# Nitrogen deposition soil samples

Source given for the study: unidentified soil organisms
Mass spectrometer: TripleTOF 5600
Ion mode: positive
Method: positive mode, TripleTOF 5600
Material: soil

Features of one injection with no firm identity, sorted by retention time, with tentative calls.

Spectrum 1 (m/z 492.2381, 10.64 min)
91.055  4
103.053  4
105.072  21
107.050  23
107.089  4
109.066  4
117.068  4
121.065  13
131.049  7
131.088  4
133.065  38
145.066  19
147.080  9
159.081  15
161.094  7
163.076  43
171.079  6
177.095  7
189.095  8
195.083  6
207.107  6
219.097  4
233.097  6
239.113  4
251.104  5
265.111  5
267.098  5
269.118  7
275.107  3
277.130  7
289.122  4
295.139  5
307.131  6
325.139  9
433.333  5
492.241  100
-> C29H34NO6+; most likely C29H30O6 as [M+NH4]+. No structure assigned. Estimated probability 0.94.
Possible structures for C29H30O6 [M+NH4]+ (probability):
  0.09 c1ccc(OCC2CO2)c(Cc2cccc(Cc3ccccc3OCC3CO3)c2OCC2CO2)c1
  0.06 CC(c1ccc(OCC2CO2)cc1)(c1ccc(OCC2CO2)cc1)c1ccc(OCC2CO2)cc1
  0.04 c1cc(OCC2CO2)ccc1Cc1ccc(Cc2ccc(OCC3CO3)cc2)c(OCC2CO2)c1
  0.81 none of these
Peaks:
  492.241 C29H34NO6+ precursor
  307.131 C20H19O3+
  289.122 C20H17O2+
  275.107 C19H15O2+
  269.118 C17H17O3+
  233.097 C17H13O+
  171.079 C12H11O+
  163.076 C10H11O2+
  159.081 C11H11O+
  147.080 C10H11O+
  145.066 C10H9O+
  133.065 C9H9O+
  131.049 C9H7O+
  121.065 C8H9O+
  109.066 C7H9O+
  107.050 C7H7O+
  103.053 C8H7+
  91.055 C7H7+

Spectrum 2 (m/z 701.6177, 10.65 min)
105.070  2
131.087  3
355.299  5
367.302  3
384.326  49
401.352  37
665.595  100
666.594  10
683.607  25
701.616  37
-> Tentatively CCCCCCC(O)CCCCCCCCCCC(=O)NCc1cccc(CNC(=O)CCCCCCCCCCC(O)CCCCCC)c1 or a related isomer (C44H80N2O4, [M+H]+). Estimated probability 0.55.
Possible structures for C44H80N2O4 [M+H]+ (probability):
  0.55 CCCCCCC(O)CCCCCCCCCCC(=O)NCc1cccc(CNC(=O)CCCCCCCCCCC(O)CCCCCC)c1
  0.05 CCCCCCC(O)CCCCCCCCCCC(=O)NCc1ccc(CNC(=O)CCCCCCCCCCC(O)CCCCCC)cc1
  0.40 none of these
Peaks:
  701.616 C44H81N2O4+ precursor
  683.607 C44H79N2O3+ (H2O lost)
  665.595 C44H77N2O2+ (2 H2O lost)
  401.352 C26H45N2O+
  384.326 C26H42NO+
  355.299 C25H39O+

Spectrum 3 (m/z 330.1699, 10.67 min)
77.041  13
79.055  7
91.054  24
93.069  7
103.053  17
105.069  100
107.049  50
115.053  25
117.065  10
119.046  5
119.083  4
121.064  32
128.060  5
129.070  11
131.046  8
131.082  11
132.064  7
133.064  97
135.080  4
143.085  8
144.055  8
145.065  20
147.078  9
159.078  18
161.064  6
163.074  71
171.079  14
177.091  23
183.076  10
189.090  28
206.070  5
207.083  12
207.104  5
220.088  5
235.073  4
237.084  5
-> Tentatively c1cc(OCC2CO2)ccc1Cc1ccc(OCC2CO2)cc1 or a related isomer (C19H20O4, [M+NH4]+). Class: Benzene and substituted derivatives. Estimated probability 0.56.
Possible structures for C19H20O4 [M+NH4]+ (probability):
  0.30 c1cc(OCC2CO2)ccc1Cc1ccc(OCC2CO2)cc1
  0.12 c1ccc(OCC2CO2)c(Cc2ccccc2OCC2CO2)c1
  0.07 c1ccc(OCC2CO2)c(Cc2ccc(OCC3CO3)cc2)c1
  0.51 none of these
Peaks:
  189.090 C12H13O2+
  177.091 C11H13O2+
  171.079 C12H11O+
  163.074 C10H11O2+
  145.065 C10H9O+
  143.085 C11H11+
  133.064 C9H9O+
  129.070 C10H9+
  121.064 C8H9O+
  115.053 C9H7+
  107.049 C7H7O+
  105.069 C8H9+
  103.053 C8H7+
  93.069 C7H9+
  91.054 C7H7+
  79.055 C6H7+

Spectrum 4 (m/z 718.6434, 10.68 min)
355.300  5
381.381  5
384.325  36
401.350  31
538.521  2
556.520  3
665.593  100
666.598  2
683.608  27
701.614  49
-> C44H84N3O4+; most likely C44H80N2O4 as [M+NH4]+. No structure assigned. Estimated probability 0.72.
Possible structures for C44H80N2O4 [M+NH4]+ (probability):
  0.30 CCCCCCC(O)CCCCCCCCCCC(=O)NCc1cccc(CNC(=O)CCCCCCCCCCC(O)CCCCCC)c1
  0.08 CCCCCCC(O)CCCCCCCCCCC(=O)NCc1ccc(CNC(=O)CCCCCCCCCCC(O)CCCCCC)cc1
  0.62 none of these
Peaks:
  701.614 C44H81N2O4+ (NH3 lost)
  683.608 C44H79N2O3+ (H2O + NH3 lost)
  665.593 C44H77N2O2+ (2 H2O + NH3 lost)
  401.350 C26H45N2O+
  381.381 C24H49N2O+
  355.300 C25H39O+

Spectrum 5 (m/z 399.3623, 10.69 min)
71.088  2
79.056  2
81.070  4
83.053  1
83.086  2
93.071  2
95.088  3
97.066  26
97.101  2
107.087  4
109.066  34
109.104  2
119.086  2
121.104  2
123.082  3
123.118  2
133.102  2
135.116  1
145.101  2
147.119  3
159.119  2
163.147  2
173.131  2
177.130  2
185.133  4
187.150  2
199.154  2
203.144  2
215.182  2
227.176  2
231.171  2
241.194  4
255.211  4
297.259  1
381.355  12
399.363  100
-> Tentatively campest-4-en-3-one, CC(C)C(C)CCC(C)C1CCC2C3CCC4=CC(=O)CCC4(C)C3CCC12C (C28H46O, [M+H]+). Class: Steroids and steroid derivatives. Estimated probability 0.69.
Possible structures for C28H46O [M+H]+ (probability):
  0.69 campest-4-en-3-one, CC(C)C(C)CCC(C)C1CCC2C3CCC4=CC(=O)CCC4(C)C3CCC12C
  0.03 CCC(C)CCCC(C)C1CCC2C3CCC4=CC(=O)CCC4(C)C3CCC12C
  0.28 none of these
Peaks:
  399.363 C28H47O+ precursor
  381.355 C28H45+ (H2O lost)
  297.259 C22H33+
  255.211 C19H27+
  241.194 C18H25+
  203.144 C14H19O+
  185.133 C14H17+
  173.131 C13H17+
  163.147 C12H19+
  145.101 C11H13+
  135.116 C10H15+
  133.102 C10H13+
  123.082 C8H11O+
  119.086 C9H11+
  109.066 C7H9O+
  97.101 C7H13+
  97.066 C6H9O+
  93.071 C7H9+
  83.086 C6H11+
  81.070 C6H9+

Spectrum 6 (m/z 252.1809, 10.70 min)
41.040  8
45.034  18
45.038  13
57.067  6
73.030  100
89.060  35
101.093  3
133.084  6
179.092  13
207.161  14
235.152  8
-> C11H26NO5+; most likely C11H22O5 as [M+NH4]+. No structure assigned. Much of the strong signal is not assigned to this ion.

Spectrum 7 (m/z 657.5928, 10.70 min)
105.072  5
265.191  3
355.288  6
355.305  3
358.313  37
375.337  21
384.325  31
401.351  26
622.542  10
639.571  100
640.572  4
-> C42H77N2O3+; most likely C42H76N2O3 as [M+H]+. No structure assigned. Class: Fatty Acyls. Estimated probability 0.84.
Peaks:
  401.351 C26H45N2O+
  384.325 C26H42NO+
  375.337 C24H43N2O+
  358.313 C24H40NO+

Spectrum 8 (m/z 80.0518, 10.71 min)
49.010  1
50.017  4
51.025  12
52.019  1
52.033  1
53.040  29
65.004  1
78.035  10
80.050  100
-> The ion is C5H6N+.

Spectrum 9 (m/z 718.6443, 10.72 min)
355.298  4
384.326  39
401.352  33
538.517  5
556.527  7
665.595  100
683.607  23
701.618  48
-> C44H84N3O4+; most likely C44H80N2O4 as [M+NH4]+. No structure assigned. Estimated probability 0.72.
Possible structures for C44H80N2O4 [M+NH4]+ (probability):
  0.30 CCCCCCC(O)CCCCCCCCCCC(=O)NCc1cccc(CNC(=O)CCCCCCCCCCC(O)CCCCCC)c1
  0.08 CCCCCCC(O)CCCCCCCCCCC(=O)NCc1ccc(CNC(=O)CCCCCCCCCCC(O)CCCCCC)cc1
  0.62 none of these
Peaks:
  701.618 C44H81N2O4+ (NH3 lost)
  683.607 C44H79N2O3+ (H2O + NH3 lost)
  665.595 C44H77N2O2+ (2 H2O + NH3 lost)
  556.527 C34H70NO4+
  538.517 C34H68NO3+
  401.352 C26H45N2O+
  384.326 C26H42NO+

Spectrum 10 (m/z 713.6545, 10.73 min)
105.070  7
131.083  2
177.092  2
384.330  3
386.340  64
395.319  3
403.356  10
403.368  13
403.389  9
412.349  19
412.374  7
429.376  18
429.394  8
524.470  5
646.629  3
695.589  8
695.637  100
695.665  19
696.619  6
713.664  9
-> Best ion formula, uncertain: C46H85N2O3+.

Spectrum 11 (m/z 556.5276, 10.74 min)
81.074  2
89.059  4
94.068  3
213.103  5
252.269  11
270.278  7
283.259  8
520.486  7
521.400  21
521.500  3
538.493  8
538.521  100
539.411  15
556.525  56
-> C34H70NO4+; most likely C34H69NO4 as [M+H]+. No structure assigned. Class: Sphingolipids. This scan alone may not settle the call. Estimated probability 0.88.
Peaks:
  556.525 C34H70NO4+ precursor
  538.521 C34H68NO3+ (H2O lost)
  270.278 C17H36NO+
  252.269 C17H34N+

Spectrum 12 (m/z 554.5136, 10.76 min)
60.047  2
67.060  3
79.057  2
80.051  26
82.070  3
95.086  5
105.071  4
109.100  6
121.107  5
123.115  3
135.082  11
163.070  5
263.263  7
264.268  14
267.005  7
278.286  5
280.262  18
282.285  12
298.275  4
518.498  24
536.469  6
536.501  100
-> Precursor loses H2O to 536.501. Formula candidates: C34H68NO4+ 0.94. If right, neutral C34H67NO4, [M+H]+. If C34H68NO4+: fragment formulas: 536.501 C34H66NO3+, 518.498 C34H64NO2+, 280.262 C18H34NO+, 278.286 C19H36N+, 264.268 C18H34N+, 109.100 C8H13+, 105.071 C8H9+, 95.086 C7H11+. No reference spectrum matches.

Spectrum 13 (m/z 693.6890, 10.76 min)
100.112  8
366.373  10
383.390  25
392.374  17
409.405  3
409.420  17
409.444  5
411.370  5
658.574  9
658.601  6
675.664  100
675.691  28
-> Best ion formula, uncertain: C44H89N2O3+. This scan alone may not settle the call.

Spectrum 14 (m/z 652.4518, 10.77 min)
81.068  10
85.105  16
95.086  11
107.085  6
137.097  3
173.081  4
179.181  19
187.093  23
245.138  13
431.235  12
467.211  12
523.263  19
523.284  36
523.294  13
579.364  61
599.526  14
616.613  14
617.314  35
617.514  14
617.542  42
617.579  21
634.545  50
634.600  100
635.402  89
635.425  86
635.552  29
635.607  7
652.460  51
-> Precursor loses NH3 to 635.425. Fragments with one fitting formula: 95.086 C7H11+. Formula: undetermined. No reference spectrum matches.

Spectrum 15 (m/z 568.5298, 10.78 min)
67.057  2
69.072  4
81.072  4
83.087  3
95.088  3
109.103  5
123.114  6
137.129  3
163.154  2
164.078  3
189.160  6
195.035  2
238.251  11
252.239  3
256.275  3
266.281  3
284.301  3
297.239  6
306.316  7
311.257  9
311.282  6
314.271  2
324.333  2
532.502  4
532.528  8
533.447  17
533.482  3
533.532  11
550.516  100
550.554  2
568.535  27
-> C35H70NO4+; most likely C35H69NO4 as [M+H]+. No structure assigned. Estimated probability 0.72.
Peaks:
  568.535 C35H70NO4+ precursor
  550.516 C35H68NO3+ (H2O lost)
  311.257 C19H35O3+
  306.316 C21H40N+
  238.251 C16H32N+

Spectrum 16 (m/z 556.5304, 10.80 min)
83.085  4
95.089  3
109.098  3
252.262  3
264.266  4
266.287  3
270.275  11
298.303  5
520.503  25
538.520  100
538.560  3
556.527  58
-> Probably Cer 34:0;O3, C34H69NO4, as [M+H]+. This scan alone may not settle the call. Estimated probability 0.85.
Peaks:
  556.527 C34H70NO4+ precursor
  538.520 C34H68NO3+ (H2O lost)
  264.266 C18H34N+
